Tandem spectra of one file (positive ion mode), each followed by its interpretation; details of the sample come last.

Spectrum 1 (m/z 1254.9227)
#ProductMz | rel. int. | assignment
101.096 | 82 | C6H13O+
115.075 | 429 | C6H11O2+
117.091 | 999 | C6H13O2+
157.123 | 101 | C9H17O2+
158.118 | 40 | 
175.133 | 295 | C9H19O3+
197.852 | 34 | 
233.175 | 96 | C12H25O4+
253.953 | 36 | 
303.767 | 35 | 
411.003 | 35 | 
476.784 | 38 | 
496.916 | 38 | 
509.954 | 39 | 
551.504 | 59 | 
578.289 | 34 | 
708.422 | 42 | 
842.776 | 38 | 
926.267 | 37 | 
1024.895 | 39 | 
1114.591 | 39 | 
1211.257 | 40 | 
ID: [M+NH4]+ of C63H128O22, probably CC(O)COC(C)COC(C)COC(C)COC(C)COC(C)COC(C)COC(C)COC(C)COC(C)COC(C)COC(C)COC(C)COC(C)COC(C)COC(C)COC(C)COC(C)COC(C)COC(C)COC(C)CO. RT 8.5 min.
Ranked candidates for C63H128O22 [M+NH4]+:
  CC(O)COC(C)COC(C)COC(C)COC(C)COC(C)COC(C)COC(C)COC(C)COC(C)COC(C)COC(C)COC(C)COC(C)COC(C)COC(C)COC(C)COC(C)COC(C)COC(C)COC(C)CO 0.70
  something else 0.30

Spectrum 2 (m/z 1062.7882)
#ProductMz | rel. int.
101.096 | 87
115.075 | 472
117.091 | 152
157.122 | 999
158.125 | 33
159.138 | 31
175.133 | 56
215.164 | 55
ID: By mass alone: 157.122 C9H17O2+, 117.091 C6H13O2+, 115.075 C6H11O2+, 101.096 C6H13O+. Formula: undetermined. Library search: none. RT 8.6 min.

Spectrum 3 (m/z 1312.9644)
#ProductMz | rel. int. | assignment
101.096 | 67 | C6H13O+
115.076 | 424 | C6H11O2+
117.091 | 999 | C6H13O2+
157.122 | 141 | C9H17O2+
158.118 | 37 | 
159.138 | 56 | C9H19O2+
173.117 | 36 | 
175.133 | 323 | C9H19O3+
233.175 | 90 | C12H25O4+
ID: C66H138NO23+; most likely C66H134O23 as [M+NH4]+. No structure assigned. RT 8.6 min.
Ranked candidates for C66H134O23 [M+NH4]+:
  CC(O)COC(C)COC(C)COC(C)COC(C)COC(C)COC(C)COC(C)COC(C)COC(C)COC(C)COC(C)COC(C)COC(C)COC(C)COC(C)COC(C)COC(C)COC(C)COC(C)COC(C)COC(C)CO 0.46
  CCCCOCCOCCOCCOCCOCC(C)OCC(C)OCC(C)OCC(C)OCC(C)OCC(C)OCC(C)OCC(C)OCC(C)OCC(C)OCC(C)OCC(C)OCC(C)OCC(C)OCC(C)OCC(C)OCC(C)OCC(C)O 0.03
  something else 0.51

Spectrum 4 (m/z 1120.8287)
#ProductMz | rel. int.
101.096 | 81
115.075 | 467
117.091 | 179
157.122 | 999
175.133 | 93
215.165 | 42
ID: By mass alone: 157.122 C9H17O2+, 117.091 C6H13O2+, 115.075 C6H11O2+, 101.096 C6H13O+. Formula: undetermined. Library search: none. RT 8.7 min.

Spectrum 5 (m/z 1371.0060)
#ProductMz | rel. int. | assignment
101.096 | 77 | C6H13O+
115.075 | 484 | C6H11O2+
117.091 | 999 | C6H13O2+
157.123 | 150 | C9H17O2+
158.118 | 45 | C8H16NO2+
159.138 | 65 | C9H19O2+
175.133 | 264 | C9H19O3+
233.175 | 102 | C12H25O4+
ID: [M+NH4]+ of C69H140O24; best candidate, uncertain: CC(O)COC(C)COC(C)COC(C)COC(C)COC(C)COC(C)COC(C)COC(C)COC(C)COC(C)COC(C)COC(C)COC(C)COC(C)COC(C)COC(C)COC(C)COC(C)COC(C)COC(C)COC(C)COC(C)CO. RT 8.8 min.
Ranked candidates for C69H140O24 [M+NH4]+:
  CC(O)COC(C)COC(C)COC(C)COC(C)COC(C)COC(C)COC(C)COC(C)COC(C)COC(C)COC(C)COC(C)COC(C)COC(C)COC(C)COC(C)COC(C)COC(C)COC(C)COC(C)COC(C)COC(C)CO 0.64
  something else 0.36

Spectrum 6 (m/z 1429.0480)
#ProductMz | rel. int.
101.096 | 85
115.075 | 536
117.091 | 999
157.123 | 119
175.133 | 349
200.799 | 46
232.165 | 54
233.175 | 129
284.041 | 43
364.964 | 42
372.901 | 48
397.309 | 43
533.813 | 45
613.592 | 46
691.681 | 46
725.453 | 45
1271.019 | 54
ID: By mass alone: 157.123 C9H17O2+, 115.075 C6H11O2+, 101.096 C6H13O+. Formula: undetermined. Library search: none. RT 8.9 min.

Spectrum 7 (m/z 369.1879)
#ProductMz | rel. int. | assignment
121.062 | 106 | C6H10NaO+
123.042 | 741 | C5H8NaO2+
125.021 | 88 | C4H6NaO3+
135.078 | 78 | C7H12NaO+
137.057 | 345 | C6H10NaO2+
165.014 | 158 | 
165.052 | 85 | C7H10NaO3+
179.068 | 96 | C8H12NaO3+
179.104 | 103 | C9H16NaO2+
181.084 | 270 | C8H14NaO3+
183.063 | 188 | C7H12NaO4+
195.099 | 113 | C9H16NaO3+
197.079 | 111 | C8H14NaO4+
209.078 | 451 | C9H14NaO4+
223.094 | 73 | C10H16NaO4+
233.040 | 83 | 
237.110 | 305 | C11H18NaO4+
239.089 | 99 | C10H16NaO5+
253.104 | 83 | C11H18NaO5+
255.121 | 125 | C11H20NaO5+
295.152 | 111 | C14H24NaO5+ (loss of C3H6O2)
369.189 | 999 | precursor
ID: C17H30NaO7+; most likely C17H30O7 as [M+Na]+. No structure assigned. RT 10.7 min.

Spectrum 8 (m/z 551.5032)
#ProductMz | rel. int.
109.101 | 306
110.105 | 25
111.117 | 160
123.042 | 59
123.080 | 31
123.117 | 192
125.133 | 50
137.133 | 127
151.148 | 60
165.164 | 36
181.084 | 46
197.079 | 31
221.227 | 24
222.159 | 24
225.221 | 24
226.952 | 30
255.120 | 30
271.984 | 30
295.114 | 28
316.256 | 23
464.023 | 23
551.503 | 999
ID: Tentative formulas, best first: C35H67O4+ (62% of fragment height). Assuming C35H67O4+: peaks explained: 225.221 C15H29O+, 221.227 C16H29+, 165.164 C12H21+, 151.148 C11H19+, 137.133 C10H17+, 125.133 C9H17+, 123.117 C9H15+, 123.080 C8H11O+, 111.117 C8H15+, 109.101 C8H13+. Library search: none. RT 10.8 min.

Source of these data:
Sample origin: Streptomyces sp.
MS platform: Q Exactive
Time: 14 days
Method: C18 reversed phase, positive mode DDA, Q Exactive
Material: culture extract
Medium: ISP-2 agar
Extract: methanol
Dataset: 100 actinobacteria strains in ISP-2 media
Tags: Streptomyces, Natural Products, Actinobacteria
